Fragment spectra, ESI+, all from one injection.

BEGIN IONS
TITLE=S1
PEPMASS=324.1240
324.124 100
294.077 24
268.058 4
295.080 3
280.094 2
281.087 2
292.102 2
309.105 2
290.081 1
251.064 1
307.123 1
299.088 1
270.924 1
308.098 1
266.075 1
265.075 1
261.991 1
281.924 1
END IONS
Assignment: Composition C19H18NO4+; not identified further. A better scan would help confirm this. Confidence 0.97. RT = 6.6 min.
Annotated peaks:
m/z 280.094 C17H14NO3+
m/z 290.081 C18H12NO3+
m/z 294.077 C17H12NO4+
m/z 324.124 precursor

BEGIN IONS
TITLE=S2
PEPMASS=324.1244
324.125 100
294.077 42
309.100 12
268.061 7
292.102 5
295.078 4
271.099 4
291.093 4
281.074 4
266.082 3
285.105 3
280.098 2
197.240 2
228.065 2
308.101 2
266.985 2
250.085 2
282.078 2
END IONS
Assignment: Best ion formula, uncertain: C19H18NO4+. Confidence 0.69. RT = 6.7 min.
Annotated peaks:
m/z 228.065 C13H10NO3+
m/z 250.085 C16H12NO2+
m/z 266.082 C16H12NO3+
m/z 268.061 C15H10NO4+
m/z 280.098 C17H14NO3+
m/z 282.078 C16H12NO4+
m/z 294.077 C17H12NO4+
m/z 324.125 precursor

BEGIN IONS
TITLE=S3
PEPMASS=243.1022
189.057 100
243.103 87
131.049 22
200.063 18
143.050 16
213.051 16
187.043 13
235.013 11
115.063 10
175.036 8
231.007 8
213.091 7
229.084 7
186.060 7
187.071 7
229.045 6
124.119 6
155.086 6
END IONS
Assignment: Composition C15H15O3+; not identified further. Much of the strong signal is not assigned to this ion. RT = 6.7 min

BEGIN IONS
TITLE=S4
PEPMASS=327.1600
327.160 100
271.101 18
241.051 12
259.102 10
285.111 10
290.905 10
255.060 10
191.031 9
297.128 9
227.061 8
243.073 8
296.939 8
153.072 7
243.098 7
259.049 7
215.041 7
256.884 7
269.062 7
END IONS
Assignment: Best ion formula, uncertain: C20H23O4+. A better scan would help confirm this. RT = 6.8 min

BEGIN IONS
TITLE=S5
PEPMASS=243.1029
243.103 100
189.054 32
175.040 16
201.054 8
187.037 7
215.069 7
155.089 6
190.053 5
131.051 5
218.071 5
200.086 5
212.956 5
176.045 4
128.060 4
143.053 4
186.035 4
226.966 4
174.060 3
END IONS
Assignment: Best ion formula, uncertain: C15H15O3+. RT = 6.8 min

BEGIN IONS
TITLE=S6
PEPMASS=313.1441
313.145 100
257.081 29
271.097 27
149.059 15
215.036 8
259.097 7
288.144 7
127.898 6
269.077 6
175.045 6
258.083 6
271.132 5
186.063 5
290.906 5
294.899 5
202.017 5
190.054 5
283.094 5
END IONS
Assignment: Ion C19H21O4+, likely [M+H]+ of C19H20O4; structure open. RT = 6.8 min

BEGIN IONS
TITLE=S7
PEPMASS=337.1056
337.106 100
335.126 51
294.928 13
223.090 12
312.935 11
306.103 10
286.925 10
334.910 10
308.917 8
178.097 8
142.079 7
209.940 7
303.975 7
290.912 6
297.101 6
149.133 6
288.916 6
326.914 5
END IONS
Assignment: Best ion formula, uncertain: C20H17O5+. A better scan would help confirm this. RT = 6.8 min

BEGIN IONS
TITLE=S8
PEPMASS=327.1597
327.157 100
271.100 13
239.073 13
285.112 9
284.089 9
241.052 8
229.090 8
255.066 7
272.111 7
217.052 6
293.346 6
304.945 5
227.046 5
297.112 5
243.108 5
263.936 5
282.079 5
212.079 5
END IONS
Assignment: Best ion formula, uncertain: C20H23O4+. A better scan would help confirm this. RT = 6.8 min

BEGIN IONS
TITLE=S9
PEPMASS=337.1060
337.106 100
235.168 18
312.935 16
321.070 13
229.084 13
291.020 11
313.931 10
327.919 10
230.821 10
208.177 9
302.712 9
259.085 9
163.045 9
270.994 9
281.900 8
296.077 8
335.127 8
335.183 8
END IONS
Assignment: Best ion formula, uncertain: C20H17O5+. A better scan would help confirm this. RT = 6.8 min

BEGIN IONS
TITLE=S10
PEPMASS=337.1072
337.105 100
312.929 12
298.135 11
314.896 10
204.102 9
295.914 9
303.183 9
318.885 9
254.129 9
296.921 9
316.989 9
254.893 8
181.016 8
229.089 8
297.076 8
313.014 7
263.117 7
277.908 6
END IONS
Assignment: Best ion formula, uncertain: C20H17O5+. A better scan would help confirm this. RT = 6.9 min

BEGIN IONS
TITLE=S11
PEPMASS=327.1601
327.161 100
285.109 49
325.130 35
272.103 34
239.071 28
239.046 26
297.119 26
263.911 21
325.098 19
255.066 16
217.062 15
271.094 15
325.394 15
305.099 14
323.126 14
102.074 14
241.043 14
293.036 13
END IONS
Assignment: Best ion formula, uncertain: C20H23O4+. A better scan would help confirm this. Much of the strong signal is not assigned to this ion. RT = 6.9 min

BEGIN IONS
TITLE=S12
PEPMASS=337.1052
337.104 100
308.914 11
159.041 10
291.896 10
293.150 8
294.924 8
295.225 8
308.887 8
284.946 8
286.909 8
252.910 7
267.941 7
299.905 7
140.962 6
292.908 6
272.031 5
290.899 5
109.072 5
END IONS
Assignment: Best ion formula, uncertain: C20H17O5+. A better scan would help confirm this. RT = 6.9 min

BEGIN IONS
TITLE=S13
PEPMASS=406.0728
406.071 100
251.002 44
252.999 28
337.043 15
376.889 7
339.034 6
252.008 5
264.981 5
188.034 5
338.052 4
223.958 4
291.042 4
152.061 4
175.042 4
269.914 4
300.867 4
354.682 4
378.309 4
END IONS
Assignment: Tentatively Difenoconazole, CC1COC(Cn2cncn2)(c2ccc(Oc3ccc(Cl)cc3)cc2Cl)O1 (C19H17Cl2N3O3, [M+H]+). Likely class: Benzene and substituted derivatives. Confidence 0.61. RT = 6.9 min.
Annotated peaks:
m/z 251.002 C13H9Cl2O+
m/z 264.981 C13H7Cl2O2+
m/z 406.071 precursor
Structure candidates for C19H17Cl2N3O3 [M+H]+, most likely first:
61% Difenoconazole, CC1COC(Cn2cncn2)(c2ccc(Oc3ccc(Cl)cc3)cc2Cl)O1
3% CC1COC(Cn2cncn2)(c2ccc(Cl)cc2Oc2ccc(Cl)cc2)O1
36% not listed

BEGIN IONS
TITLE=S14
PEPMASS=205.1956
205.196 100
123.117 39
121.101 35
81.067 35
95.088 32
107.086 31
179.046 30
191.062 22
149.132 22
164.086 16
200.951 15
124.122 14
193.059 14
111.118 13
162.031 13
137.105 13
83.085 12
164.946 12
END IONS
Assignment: Composition C15H25+; not identified further. Much of the strong signal is not assigned to this ion. RT = 6.9 min

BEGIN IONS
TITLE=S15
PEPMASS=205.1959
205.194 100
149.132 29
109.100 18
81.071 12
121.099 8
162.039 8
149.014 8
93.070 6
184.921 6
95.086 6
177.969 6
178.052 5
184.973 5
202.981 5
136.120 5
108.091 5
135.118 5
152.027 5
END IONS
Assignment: Composition C15H25+; not identified further. RT = 7.0 min

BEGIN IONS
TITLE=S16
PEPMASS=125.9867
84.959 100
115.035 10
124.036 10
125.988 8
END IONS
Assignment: Probably not a sample metabolite as such: calcium adduct ion, CaC3H4NO2+. A better scan would help confirm this. Confidence 0.88. RT = 7.0 min

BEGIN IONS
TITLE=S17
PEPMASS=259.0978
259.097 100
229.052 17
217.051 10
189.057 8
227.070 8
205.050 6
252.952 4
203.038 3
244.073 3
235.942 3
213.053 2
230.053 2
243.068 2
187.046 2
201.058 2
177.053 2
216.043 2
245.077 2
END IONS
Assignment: Composition C15H15O4+; not identified further. A better scan would help confirm this. RT = 7.1 min

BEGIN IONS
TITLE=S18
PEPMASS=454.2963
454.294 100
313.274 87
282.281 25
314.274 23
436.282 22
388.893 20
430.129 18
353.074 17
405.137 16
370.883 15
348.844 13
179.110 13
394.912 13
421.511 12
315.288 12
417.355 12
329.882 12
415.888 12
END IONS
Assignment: Composition C21H45NO7P+; not identified further. A better scan would help confirm this. RT = 7.2 min

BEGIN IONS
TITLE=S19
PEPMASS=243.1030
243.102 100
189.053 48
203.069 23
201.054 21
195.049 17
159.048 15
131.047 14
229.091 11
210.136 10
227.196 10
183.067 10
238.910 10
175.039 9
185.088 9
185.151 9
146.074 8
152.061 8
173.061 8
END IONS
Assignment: Best ion formula, uncertain: C15H15O3+. RT = 7.3 min

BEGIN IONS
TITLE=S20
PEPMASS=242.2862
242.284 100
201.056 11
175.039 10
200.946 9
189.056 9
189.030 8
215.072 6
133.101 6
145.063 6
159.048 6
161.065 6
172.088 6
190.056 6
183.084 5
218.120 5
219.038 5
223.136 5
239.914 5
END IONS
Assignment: Best ion formula, uncertain: C16H36N+. A better scan would help confirm this. RT = 7.3 min

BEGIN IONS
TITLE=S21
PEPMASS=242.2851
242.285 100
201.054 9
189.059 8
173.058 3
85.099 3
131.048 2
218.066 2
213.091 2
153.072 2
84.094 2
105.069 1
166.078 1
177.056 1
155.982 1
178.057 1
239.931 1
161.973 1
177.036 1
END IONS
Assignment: Composition C16H36N+; not identified further. A better scan would help confirm this. RT = 7.4 min

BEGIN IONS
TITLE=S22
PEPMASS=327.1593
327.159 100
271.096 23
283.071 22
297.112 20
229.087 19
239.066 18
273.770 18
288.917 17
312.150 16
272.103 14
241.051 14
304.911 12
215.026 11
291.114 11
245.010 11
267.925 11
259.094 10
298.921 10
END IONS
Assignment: Ion C20H23O4+, likely [M+H]+ of C20H22O4; structure open. RT = 7.4 min

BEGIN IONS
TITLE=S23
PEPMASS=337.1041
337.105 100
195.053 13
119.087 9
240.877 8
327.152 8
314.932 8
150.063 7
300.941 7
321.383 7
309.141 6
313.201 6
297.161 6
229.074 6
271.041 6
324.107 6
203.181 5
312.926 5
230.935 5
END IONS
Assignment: Best ion formula, uncertain: C18H18NaO5+. This ion alone may not settle the call. RT = 7.4 min

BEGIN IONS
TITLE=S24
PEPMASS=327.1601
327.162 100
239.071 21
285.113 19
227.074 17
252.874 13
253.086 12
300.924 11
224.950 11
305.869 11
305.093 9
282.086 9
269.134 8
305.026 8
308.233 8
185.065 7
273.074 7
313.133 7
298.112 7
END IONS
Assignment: Best ion formula, uncertain: C20H23O4+. A better scan would help confirm this. RT = 7.4 min

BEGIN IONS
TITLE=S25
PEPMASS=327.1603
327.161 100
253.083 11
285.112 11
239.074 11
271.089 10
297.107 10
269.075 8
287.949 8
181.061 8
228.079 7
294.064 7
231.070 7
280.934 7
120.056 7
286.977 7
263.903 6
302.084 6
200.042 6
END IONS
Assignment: Best ion formula, uncertain: C20H23O4+. A better scan would help confirm this. RT = 7.5 min

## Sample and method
Organism or sample type: Citrus sinensis
Mass spectrometer: maXis 4G
Preparation in this study: Plant tissue extracted with ethanol; LC-MS on a Bruker maXis 4G QTOF, samples run in plates.
Strain: Parson Brown
Material: Budwood
Genotype: rootstock: Sour Orange
Health: Survivor
Hlb disease rating: 1.5
Data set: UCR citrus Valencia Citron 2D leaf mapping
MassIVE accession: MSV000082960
